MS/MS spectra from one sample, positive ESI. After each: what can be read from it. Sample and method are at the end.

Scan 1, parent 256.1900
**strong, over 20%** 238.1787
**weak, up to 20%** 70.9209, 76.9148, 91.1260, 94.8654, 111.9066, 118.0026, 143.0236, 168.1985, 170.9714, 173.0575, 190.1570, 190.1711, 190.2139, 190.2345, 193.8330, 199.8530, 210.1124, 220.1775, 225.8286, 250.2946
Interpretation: Ion formula probably C14H26NO3+. Confidence 0.55. Elutes at 7.1 min.
Assigned peaks: 238.1787: C14H24NO2+

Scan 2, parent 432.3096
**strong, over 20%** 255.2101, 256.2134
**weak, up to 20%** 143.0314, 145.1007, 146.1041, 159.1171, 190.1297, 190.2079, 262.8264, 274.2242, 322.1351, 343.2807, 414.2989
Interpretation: The ion is C26H42NO4+. Much of the strong signal is not assigned to this ion. Elutes at 8.8 min.

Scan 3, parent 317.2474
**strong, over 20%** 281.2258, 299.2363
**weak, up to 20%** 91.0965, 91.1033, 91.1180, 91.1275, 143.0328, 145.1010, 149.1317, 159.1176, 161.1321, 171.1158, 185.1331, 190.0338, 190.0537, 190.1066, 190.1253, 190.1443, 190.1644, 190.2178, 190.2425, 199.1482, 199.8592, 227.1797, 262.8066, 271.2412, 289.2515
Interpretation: Likely formula C21H32O2 ([M+H]+, ion C21H33O2+). Confidence 0.78. Elutes at 8.9 min.
Assigned peaks: 271.2412: C20H31+; 281.2258: C21H29+; 289.2515: C20H33O+; 299.2363: C21H31O+
Chance of each structure for C21H32O2 [M+H]+: 32% pregnenolone, CC(=O)C1CCC2C3CC=C4CC(O)CCC4(C)C3CCC12C; 4% CCC1CCC2C3CCC4CC(O)CCC4(C)C3=CC(=O)C12C; 4% CCC1CC2C3CC=C4CC(O)CCC4(C)C3CCC2(C)C1=O; 3% Aglawone, CC=C1C(=O)CC2C3CCC4CC(O)CCC4(C)C3CCC12C; 57% other

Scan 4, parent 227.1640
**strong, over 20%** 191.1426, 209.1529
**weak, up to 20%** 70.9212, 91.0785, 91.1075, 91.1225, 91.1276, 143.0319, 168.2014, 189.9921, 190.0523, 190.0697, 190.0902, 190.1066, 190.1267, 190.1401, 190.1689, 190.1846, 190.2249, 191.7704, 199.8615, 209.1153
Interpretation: Likely formula C13H22O3 ([M+H]+, ion C13H23O3+). Confidence 0.80. Elutes at 7.8 min.
Assigned peaks: 191.1426: C13H19O+; 209.1529: C13H21O2+

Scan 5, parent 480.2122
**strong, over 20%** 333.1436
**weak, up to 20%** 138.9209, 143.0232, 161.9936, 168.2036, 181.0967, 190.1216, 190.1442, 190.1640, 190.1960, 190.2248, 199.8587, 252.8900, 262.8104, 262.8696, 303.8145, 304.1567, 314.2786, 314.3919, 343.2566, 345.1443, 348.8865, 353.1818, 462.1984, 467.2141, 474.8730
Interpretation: Ion formula probably C26H30N3O6+. Confidence 0.57. Elutes at 8.0 min.
Assigned peaks: 190.1216: C12H16NO+; 333.1436: C17H21N2O5+

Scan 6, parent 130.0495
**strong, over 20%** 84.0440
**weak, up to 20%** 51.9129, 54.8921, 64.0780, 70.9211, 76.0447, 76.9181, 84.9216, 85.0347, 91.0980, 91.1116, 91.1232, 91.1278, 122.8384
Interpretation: Likely formula C5H7NO3 ([M+H]+, ion C5H8NO3+). Confidence 0.86. Elutes at 8.6 min.
Assigned peaks: 84.0440: C4H6NO+

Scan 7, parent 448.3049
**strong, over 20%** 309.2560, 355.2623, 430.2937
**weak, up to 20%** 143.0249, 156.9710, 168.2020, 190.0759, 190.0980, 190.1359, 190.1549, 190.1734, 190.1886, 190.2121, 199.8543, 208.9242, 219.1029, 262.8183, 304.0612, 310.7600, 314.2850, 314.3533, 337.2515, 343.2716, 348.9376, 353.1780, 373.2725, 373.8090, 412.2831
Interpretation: Likely formula C26H41NO5 ([M+H]+, ion C26H42NO5+). Confidence 0.78. Elutes at 9.2 min.
Assigned peaks: 190.0980: C12H14O2+•; 309.2560: C23H33+; 337.2515: C24H33O+; 355.2623: C24H35O2+; 373.2725: C24H37O3+; 412.2831: C26H38NO3+; 430.2937: C26H40NO4+
Chance of each structure for C26H41NO5 [M+H]+: 13% 7-oxo-glycolithocholate, CC(CCC(=O)NCC(=O)O)C1CCC2C3C(=O)CC4CC(O)CCC4(C)C3CCC12C; 87% other

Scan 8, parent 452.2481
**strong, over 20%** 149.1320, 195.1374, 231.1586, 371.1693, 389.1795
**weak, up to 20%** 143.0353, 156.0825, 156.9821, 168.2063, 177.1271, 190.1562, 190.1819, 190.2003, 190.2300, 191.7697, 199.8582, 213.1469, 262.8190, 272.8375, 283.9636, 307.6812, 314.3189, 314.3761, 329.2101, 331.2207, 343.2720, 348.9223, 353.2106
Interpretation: Ion formula probably C20H38NO10+. Confidence 0.54. Elutes at 6.4 min.
Assigned peaks: 149.1320: C11H17+; 177.1271: C12H17O+; 195.1374: C12H19O2+; 231.1586: C12H23O4+; 371.1693: C18H27O8+; 389.1795: C18H29O9+

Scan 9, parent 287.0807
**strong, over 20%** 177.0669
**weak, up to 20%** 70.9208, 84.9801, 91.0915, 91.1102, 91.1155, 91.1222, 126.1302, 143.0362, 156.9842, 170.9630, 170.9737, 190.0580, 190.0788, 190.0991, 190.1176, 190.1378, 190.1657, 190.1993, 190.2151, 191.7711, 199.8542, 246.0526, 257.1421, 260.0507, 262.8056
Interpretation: Ion formula probably C9H21O6P2+. Confidence 0.64. Elutes at 10.8 min.
Assigned peaks: 177.0669: C7H14O3P+
Chance of each structure for C9H20O6P2 [M+H]+: 38% CCC1(COP(C)(=O)OC)COP(C)(=O)OC1; 62% other

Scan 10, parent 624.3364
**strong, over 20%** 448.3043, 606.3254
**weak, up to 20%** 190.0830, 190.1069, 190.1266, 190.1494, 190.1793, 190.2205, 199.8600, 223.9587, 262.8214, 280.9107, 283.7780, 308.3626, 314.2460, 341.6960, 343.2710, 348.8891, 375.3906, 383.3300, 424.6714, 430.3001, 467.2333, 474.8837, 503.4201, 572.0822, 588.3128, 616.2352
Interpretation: Ion formula probably C32H50NO11+. Confidence 0.57. Elutes at 7.9 min.
Assigned peaks: 190.1069: C8H16NO4+; 190.1793: C10H24NO2+; 314.2460: C21H32NO+; 448.3043: C26H42NO5+; 606.3254: C32H48NO10+

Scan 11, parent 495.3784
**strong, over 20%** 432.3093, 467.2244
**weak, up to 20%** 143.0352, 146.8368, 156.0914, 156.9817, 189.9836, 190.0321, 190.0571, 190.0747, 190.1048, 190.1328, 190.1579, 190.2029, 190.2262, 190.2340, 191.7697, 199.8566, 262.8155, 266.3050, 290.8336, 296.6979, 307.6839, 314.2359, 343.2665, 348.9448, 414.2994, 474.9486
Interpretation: Ion formula probably C28H51N2O5+. Confidence 0.80. Elutes at 9.0 min.
Assigned peaks: 190.1579: C13H20N+; 414.2994: C26H40NO3+; 432.3093: C26H42NO4+

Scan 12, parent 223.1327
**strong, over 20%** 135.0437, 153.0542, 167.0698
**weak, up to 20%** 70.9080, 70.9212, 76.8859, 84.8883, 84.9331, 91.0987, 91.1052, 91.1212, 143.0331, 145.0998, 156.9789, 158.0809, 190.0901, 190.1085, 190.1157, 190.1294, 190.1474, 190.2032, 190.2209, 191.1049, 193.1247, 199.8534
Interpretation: Likely formula C13H18O3 ([M+H]+, ion C13H19O3+). A better scan would help confirm this. Confidence 0.75. Elutes at 10.3 min.
Assigned peaks: 135.0437: C8H7O2+; 153.0542: C8H9O3+; 167.0698: C9H11O3+

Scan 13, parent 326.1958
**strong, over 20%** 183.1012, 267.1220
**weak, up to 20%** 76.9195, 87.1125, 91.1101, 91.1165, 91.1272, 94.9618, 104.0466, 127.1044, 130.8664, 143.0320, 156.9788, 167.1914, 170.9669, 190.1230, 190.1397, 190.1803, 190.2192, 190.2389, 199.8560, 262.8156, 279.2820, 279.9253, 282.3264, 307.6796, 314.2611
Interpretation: Ion formula probably C17H28NO5+. A better scan would help confirm this. Confidence 0.88. Elutes at 7.5 min.
Assigned peaks: 183.1012: C10H15O3+; 190.1230: C12H16NO+; 190.1803: C10H24NO2+; 267.1220: C14H19O5+

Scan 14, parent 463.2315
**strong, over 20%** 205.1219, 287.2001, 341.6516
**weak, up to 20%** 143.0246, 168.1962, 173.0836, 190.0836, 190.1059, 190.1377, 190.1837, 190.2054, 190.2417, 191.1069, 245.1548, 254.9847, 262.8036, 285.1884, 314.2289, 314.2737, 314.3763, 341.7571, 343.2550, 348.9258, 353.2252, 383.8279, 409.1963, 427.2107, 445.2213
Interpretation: Likely formula C25H34O8 ([M+H]+, ion C25H35O8+). Confidence 0.72. Elutes at 9.5 min.
Assigned peaks: 191.1069: C12H15O2+; 205.1219: C13H17O2+; 287.2001: C19H27O2+; 427.2107: C25H31O6+; 445.2213: C25H33O7+

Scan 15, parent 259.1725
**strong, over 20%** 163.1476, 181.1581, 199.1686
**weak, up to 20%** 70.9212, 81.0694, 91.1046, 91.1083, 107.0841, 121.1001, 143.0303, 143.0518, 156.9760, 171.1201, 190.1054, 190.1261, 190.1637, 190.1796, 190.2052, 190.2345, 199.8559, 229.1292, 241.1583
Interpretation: Formula candidates: C14H27O2S+, score 0.53. Under C14H27O2S+: fragments: 199.1686 C12H23O2+, 181.1581 C12H21O+, 171.1201 C10H19S+, 163.1476 C12H19+. Elutes at 8.8 min.

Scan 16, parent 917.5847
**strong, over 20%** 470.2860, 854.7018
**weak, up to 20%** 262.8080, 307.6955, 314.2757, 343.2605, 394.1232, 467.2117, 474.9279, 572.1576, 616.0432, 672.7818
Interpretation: Likely formula C26H41NO5 ([2M+Na]+, ion C52H82N2NaO10+). Likely class: Steroids and steroid derivatives. Another ion of the same compound would help confirm this. Confidence 0.82. Elutes at 9.1 min.
Assigned peaks: 343.2605: C21H36NaO2+; 467.2117: C33H27N2O+; 470.2860: C26H41NNaO5+

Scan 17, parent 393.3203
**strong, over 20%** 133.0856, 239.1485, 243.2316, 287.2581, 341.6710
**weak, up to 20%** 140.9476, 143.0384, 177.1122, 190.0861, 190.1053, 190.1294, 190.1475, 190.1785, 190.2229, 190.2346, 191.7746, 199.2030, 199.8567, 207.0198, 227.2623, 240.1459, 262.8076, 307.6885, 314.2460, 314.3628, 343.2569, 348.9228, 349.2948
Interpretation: Likely formula C21H44O6 ([M+H]+, ion C21H45O6+). Much of the strong signal is not assigned to this ion. Elutes at 11.2 min.

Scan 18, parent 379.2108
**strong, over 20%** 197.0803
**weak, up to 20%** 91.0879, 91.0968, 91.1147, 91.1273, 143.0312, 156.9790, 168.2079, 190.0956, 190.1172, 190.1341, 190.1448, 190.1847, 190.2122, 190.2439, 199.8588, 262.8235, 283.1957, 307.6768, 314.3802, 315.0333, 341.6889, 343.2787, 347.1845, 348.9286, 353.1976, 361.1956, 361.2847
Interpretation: [M+H]+ of C21H30O6; best candidate, uncertain: CCCCCCCCCC(=CC1=C(C)C(=O)C(OC)=C(OC)C1=O)C(=O)O. Confidence 0.62. Elutes at 8.4 min.
Assigned peaks: 197.0803: C10H13O4+; 347.1845: C20H27O5+
Chance of each structure for C21H30O6 [M+H]+: 62% CCCCCCCCCC(=CC1=C(C)C(=O)C(OC)=C(OC)C1=O)C(=O)O; 38% other

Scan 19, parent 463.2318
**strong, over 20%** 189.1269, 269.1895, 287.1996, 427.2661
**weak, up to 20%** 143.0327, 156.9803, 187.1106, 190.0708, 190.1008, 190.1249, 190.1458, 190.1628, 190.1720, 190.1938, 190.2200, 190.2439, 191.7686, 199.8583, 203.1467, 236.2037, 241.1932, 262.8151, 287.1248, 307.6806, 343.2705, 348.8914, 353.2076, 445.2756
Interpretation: Likely formula C25H34O8 ([M+H]+, ion C25H35O8+). A better scan would help confirm this. Confidence 0.75. Elutes at 7.7 min.
Assigned peaks: 187.1106: C13H15O+; 189.1269: C13H17O+; 269.1895: C19H25O+; 287.1996: C19H27O2+
Chance of each structure for C25H34O8 [M+H]+: 24% CC12CCC3C(CC=C4C=C(OC5OC(C(=O)O)C(O)C(O)C5O)CCC43C)C1CCC2=O; 5% 6-dehydrotestosterone 17-glucosiduronic acid, CC12CCC(=O)C=C1C=CC1C2CCC2(C)C(OC3OC(C(=O)O)C(O)C(O)C3O)CCC12; 71% other

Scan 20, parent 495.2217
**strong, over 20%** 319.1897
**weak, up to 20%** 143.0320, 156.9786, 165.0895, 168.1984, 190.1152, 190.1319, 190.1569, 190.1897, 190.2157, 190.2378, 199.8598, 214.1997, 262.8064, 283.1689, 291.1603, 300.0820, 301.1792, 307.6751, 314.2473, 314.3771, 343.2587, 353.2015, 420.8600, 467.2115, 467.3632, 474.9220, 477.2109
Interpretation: Likely formula C25H34O10 ([M+H]+, ion C25H35O10+). Confidence 0.78. Elutes at 8.4 min.
Assigned peaks: 283.1689: C19H23O2+; 301.1792: C19H25O3+; 319.1897: C19H27O4+; 477.2109: C25H33O9+

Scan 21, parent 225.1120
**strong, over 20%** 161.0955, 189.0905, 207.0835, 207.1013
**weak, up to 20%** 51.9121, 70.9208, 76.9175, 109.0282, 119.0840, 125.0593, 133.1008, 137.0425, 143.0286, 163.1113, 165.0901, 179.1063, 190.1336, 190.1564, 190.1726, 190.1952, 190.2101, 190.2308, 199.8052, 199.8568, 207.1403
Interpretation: Likely formula C12H16O4 ([M+H]+, ion C12H17O4+). Confidence 0.82. Elutes at 6.5 min.
Assigned peaks: 125.0593: C7H9O2+; 161.0955: C11H13O+; 163.1113: C11H15O+; 179.1063: C11H15O2+; 189.0905: C12H13O2+; 207.1013: C12H15O3+

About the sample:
Source: Homo sapiens
Instrument: LTQ Orbitrap
Method: positive ionization, DDA, LTQ Orbitrap
Treatment: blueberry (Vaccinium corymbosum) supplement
Material: urine
Time: 240 min
Data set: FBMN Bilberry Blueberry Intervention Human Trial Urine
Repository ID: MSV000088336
